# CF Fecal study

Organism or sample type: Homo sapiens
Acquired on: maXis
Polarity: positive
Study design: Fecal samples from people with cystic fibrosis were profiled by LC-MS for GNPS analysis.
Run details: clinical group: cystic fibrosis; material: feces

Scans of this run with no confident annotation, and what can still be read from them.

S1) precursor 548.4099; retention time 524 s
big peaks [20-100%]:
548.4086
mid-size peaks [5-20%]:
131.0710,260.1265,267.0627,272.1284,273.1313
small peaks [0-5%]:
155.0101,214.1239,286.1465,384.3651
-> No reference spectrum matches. No confident formula. By mass alone: 131.0710 C6H11O3+.

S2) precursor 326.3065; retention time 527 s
big peaks [20-100%]:
326.3058 [precursor]
mid-size peaks [5-20%]:
308.2946 [C20H38NO+],309.2803
small peaks [0-5%]:
95.0854 [C7H11+],107.0852 [C8H11+],121.1023,135.1151,247.2417 [C18H31+],265.2534 [C18H33O+],310.2819
-> Composition C20H40NO2+; not identified further. Class: Organonitrogen compounds. (p = 1.00)

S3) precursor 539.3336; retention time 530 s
big peaks [20-100%]:
145.0862 [C7H13O3+]
mid-size peaks [5-20%]:
146.0898,155.0110 [C3H8O5P+],225.0538,281.0787 [C10H18O7P+],297.2795 [C19H37O2+],521.3253 [C26H50O8P+]
small peaks [0-5%]:
107.0850,469.2932 [C22H46O8P+],522.3385
-> Ion formula probably C26H52O9P+.

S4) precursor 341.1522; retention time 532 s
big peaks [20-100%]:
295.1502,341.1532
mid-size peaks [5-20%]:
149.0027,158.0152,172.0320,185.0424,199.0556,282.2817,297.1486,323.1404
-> Ion formula probably C18H26ClO4+. A better scan would help confirm this.

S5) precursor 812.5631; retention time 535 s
big peaks [20-100%]:
552.5337 [C35H70NO3+],553.5357
mid-size peaks [5-20%]:
326.3034,327.3075,485.3567,534.5231 [C35H68NO2+],554.5345
small peaks [0-5%]:
146.9823,309.2961,812.5637 [precursor]
-> Ion C41H83NO12P+, likely [M+H]+ of C41H82NO12P; structure open. (p = 0.83)

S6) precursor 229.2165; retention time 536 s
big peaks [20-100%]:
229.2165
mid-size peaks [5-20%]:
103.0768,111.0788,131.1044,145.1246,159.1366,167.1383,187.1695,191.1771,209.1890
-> Ion C14H29O2+, likely [M+H]+ of C14H28O2; structure open.

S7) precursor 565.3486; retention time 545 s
big peaks [20-100%]:
145.0857 [C7H13O3+],281.0775 [C10H18O7P+]
mid-size peaks [5-20%]:
146.0894,155.0099 [C3H8O5P+],547.3397 [C28H52O8P+]
small peaks [0-5%]:
211.0356,225.0526 [C7H14O6P+],282.0822,299.0879,300.0949
-> Ion C28H54O9P+, likely [M+H]+ of C28H53O9P; structure open. Class: Glycerophospholipids. (p = 0.96)

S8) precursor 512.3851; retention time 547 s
big peaks [20-100%]:
142.0268 [C2H9NO4P+]
mid-size peaks [5-20%]:
105.0679,109.1015 [C8H13+],121.1049,197.0811,369.3503 [C27H45+],493.3888,510.4258,510.5631
small peaks [0-5%]:
144.0351
-> Ion formula probably C29H55NO4P+. (p = 0.65).
Possible structures for C29H54NO4P [M+H]+ (probability): CC(C)CCCC(C)C1CCC2C3CCC4CC(NCCOP(=O)(O)O)CCC4(C)C3CCC12C (in silico) (12%); CC(C)CCCC(C)C1CCC2C3CCC4CC(OP(=O)(O)OCCN)CCC4(C)C3CCC12C (in silico) (4%); not listed (84%)

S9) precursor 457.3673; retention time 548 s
big peaks [20-100%]:
163.1493,191.1798 [C14H23+],203.1806,411.3612 [C29H47O+],412.3667,439.3550 [C30H47O2+]
mid-size peaks [5-20%]:
121.0992,147.1169 [C11H15+],161.1328 [C12H17+],177.1647
-> Ion C30H49O3+, likely [M+H]+ of C30H48O3; structure open. A better scan would help confirm this. (p = 0.92).
Possible structures for C30H48O3 [M+H]+ (probability): Oleanolic acid, CC1(C)CCC2(C(=O)O)CCC3(C)C(=CCC4C5(C)CCC(O)C(C)(C)C5CCC43C)C2C1 (13%); Ursolic acid, CC1CCC2(C(=O)O)CCC3(C)C(=CCC4C5(C)CCC(O)C(C)(C)C5CCC43C)C2C1C (6%); 28-oxoallobetulin, CC1(C)CCC23CCC4(C)C(CCC5C6(C)CCC(O)C(C)(C)C6CCC54C)C2C1OC3=O (3%); not listed (78%)

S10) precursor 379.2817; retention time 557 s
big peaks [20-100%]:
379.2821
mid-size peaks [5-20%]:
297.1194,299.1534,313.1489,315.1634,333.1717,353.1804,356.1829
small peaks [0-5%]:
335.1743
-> Ion formula probably C21H40NaO4+. A better scan would help confirm this.

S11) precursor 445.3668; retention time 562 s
big peaks [20-100%]:
165.0918 [C10H13O2+]
mid-size peaks [5-20%]:
137.0965 [C9H13O+],166.0929,277.2102,295.2255 [C18H31O3+],445.3693 [precursor]
small peaks [0-5%]:
343.1917
-> Ion formula probably C29H49O3+. The call may need more than this one scan. (p = 0.57).
Possible structures for C29H48O3 [M+H]+ (probability): Cc1c(C)c2c(c(C)c1O)C(=O)CC(C)(CCCC(C)CCCC(C)CCCC(C)C)O2 (15%); CC(=CC(=O)c1c(C)c(O)c(C)c(C)c1O)CCCC(C)CCCC(C)CCCC(C)C (6%); Cc1c(C)c2c(c(C)c1O)CC(=O)C(C)(CCCC(C)CCCC(C)CCCC(C)C)O2 (3%); not listed (76%)

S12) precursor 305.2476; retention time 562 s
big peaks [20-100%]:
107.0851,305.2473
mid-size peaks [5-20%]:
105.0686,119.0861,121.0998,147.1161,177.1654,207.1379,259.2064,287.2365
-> Tentatively the lipid FA 20:4 (C20H32O2, [M+H]+).

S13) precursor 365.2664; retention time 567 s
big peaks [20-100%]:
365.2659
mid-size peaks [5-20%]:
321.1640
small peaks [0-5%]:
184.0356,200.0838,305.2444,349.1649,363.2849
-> Ion formula probably C20H38NaO4+. This ion alone may not settle the call.

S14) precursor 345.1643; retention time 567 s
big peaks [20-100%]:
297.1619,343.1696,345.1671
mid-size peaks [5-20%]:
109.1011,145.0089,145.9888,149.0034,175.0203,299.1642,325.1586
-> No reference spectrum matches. No confident formula. Mass differences fit HF to 325.1586, CH4S to 297.1619. By mass alone: 109.1011 C8H13+.

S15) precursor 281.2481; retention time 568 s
big peaks [20-100%]:
107.0856 [C8H11+],109.1012 [C8H13+],133.1015 [C10H13+],147.1168 [C11H15+],161.1316,175.1488,193.1576 [C13H21O+],245.2271 [C18H29+],246.2305,263.2382
-> Ion C18H33O2+, likely [M+H]+ of C18H32O2; structure open. Class: Fatty Acyls. (p = 0.81)

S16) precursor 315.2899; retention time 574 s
big peaks [20-100%]:
135.1162 [C10H15+],247.2417 [C18H31+],265.2531 [C18H33O+],297.2783 [C19H37O2+]
mid-size peaks [5-20%]:
107.0847 [C8H11+],121.0992,149.1328 [C11H17+],248.2458,266.2549,298.2838
-> Tentatively methyl 11-hydroxyoctadecanoate, CCCCCCCC(O)CCCCCCCCCC(=O)OC or a related isomer (C19H38O3, [M+H]+). Class: Fatty Acyls. (p = 0.53).
Possible structures for C19H38O3 [M+H]+ (probability): methyl 10-hydroxyoctadecanoate, CCCCCCCCC(O)CCCCCCCCC(=O)OC (15%); methyl 11-hydroxyoctadecanoate, CCCCCCCC(O)CCCCCCCCCC(=O)OC (11%); Methyl 12-hydroxyoctadecanoate, CCCCCCC(O)CCCCCCCCCCC(=O)OC (9%); methyl 13-hydroxyoctadecanoate, CCCCCC(O)CCCCCCCCCCCC(=O)OC (9%); methyl (9R)-9-hydroxyoctadecanoate, CCCCCCCCCC(O)CCCCCCCC(=O)OC (9%); not listed (47%)

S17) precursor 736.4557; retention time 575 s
big peaks [20-100%]:
165.0901 [C10H13O2+],179.0477,308.0922,309.0947
mid-size peaks [5-20%]:
166.0951,184.0716 [C7H10N3O3+],233.0580,306.2769,310.0911 [C14H16NO7+],736.4570 [precursor]
-> Ion C39H66N3O8S+, likely [M+H]+ of C39H65N3O8S; structure open. (p = 0.87)

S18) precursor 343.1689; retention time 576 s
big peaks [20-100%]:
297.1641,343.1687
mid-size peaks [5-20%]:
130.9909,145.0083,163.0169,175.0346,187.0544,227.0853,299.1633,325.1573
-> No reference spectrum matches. No confident formula. Mass differences fit H2O to 325.1573, CH2O2 to 297.1641.

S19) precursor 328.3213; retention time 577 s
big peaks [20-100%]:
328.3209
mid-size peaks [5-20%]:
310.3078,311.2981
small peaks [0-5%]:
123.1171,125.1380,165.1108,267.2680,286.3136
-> Composition C20H42NO2+; not identified further.

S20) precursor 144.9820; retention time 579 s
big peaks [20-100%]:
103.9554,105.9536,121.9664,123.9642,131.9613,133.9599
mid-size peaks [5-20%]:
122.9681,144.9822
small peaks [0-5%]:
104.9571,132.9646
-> Reads as inorganic or metal-containing ion. (p = 0.80)

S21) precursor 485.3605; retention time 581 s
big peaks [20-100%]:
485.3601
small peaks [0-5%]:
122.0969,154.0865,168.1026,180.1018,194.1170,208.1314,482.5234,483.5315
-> Composition C29H50NaO4+; not identified further. This ion alone may not settle the call.

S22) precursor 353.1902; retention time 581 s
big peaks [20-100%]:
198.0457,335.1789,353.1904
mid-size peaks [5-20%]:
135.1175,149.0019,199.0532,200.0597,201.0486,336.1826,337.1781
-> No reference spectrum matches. No confident formula. Mass differences fit H2O to 335.1789. By mass alone: 135.1175 C10H15+.

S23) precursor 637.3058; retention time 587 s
big peaks [20-100%]:
337.0247,393.0868 [C15H23O8P2+],525.1774 [C25H35O8P2+],581.2428 [C29H43O8P2+],637.3063 [precursor]
mid-size peaks [5-20%]:
147.1162 [C11H15+],239.0464 [C11H12O4P+],338.0257,394.0884,582.2461
-> Ion formula probably C33H51O8P2+. (p = 0.58).
Possible structures for C33H50O8P2 [M+H]+ (probability): CC(C)(C)c1ccc(OP2(=O)OCC3(CO2)COP(=O)(Oc2ccc(C(C)(C)C)cc2C(C)(C)C)OC3)c(C(C)(C)C)c1 (47%); not listed (53%)

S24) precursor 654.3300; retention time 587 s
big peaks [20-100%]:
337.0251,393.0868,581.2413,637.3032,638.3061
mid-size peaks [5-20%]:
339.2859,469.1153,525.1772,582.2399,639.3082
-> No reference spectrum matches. No confident formula. Mass differences fit NH3 to 637.3032.

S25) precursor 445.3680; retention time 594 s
big peaks [20-100%]:
165.0910 [C10H13O2+],445.3683 [precursor]
mid-size peaks [5-20%]:
137.0947,149.0976,163.1121 [C11H15O+],166.0946,177.0918 [C11H13O2+],191.1063 [C12H15O2+],205.1215 [C13H17O2+],427.3553 [C29H47O2+]
-> Composition C29H49O3+; not identified further. A better scan would help confirm this. (p = 0.94)

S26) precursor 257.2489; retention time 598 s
big peaks [20-100%]:
257.2476 [precursor]
mid-size peaks [5-20%]:
103.0747 [C5H11O2+],135.1176 [C10H15+],149.1313,173.1532 [C10H21O2+],187.1687 [C11H23O2+]
small peaks [0-5%]:
109.1007 [C8H13+],121.1012 [C9H13+],139.1115 [C9H15O+],153.1274
-> Ion formula probably C16H33O2+. (p = 0.80).
Possible structures for C16H32O2 [M+H]+ (probability): Methyl pentadecanoate, CCCCCCCCCCCCCCC(=O)OC (18%); not listed (82%)

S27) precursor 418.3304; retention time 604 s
big peaks [20-100%]:
137.0607,163.0760 [C10H11O2+],177.0908 [C11H13O2+],178.0947,191.1059 [C12H15O2+],418.3296 [precursor]
mid-size peaks [5-20%]:
138.0642,162.0676,205.1204,401.3361
-> Composition C26H44NO3+; not identified further. A better scan would help confirm this. (p = 0.95)

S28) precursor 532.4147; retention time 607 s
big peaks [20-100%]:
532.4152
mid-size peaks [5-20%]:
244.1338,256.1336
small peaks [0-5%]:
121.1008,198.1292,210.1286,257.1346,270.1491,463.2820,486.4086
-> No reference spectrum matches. No confident formula. Mass differences fit CH2O2 to 486.4086. By mass alone: 121.1008 C9H13+.

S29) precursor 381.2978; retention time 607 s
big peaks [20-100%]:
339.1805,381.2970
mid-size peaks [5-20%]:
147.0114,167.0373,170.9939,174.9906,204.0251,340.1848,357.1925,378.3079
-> Ion formula probably C21H42NaO4+. A better scan would help confirm this.

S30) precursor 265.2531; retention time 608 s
big peaks [20-100%]:
149.1319 [C11H17+],247.2424 [C18H31+],265.2540 [precursor]
mid-size peaks [5-20%]:
109.1034,121.0986,135.1159 [C10H15+],163.1456,165.1642 [C12H21+],177.1617,248.2464
-> Composition C18H33O+; not identified further. A better scan would help confirm this. (p = 0.98)
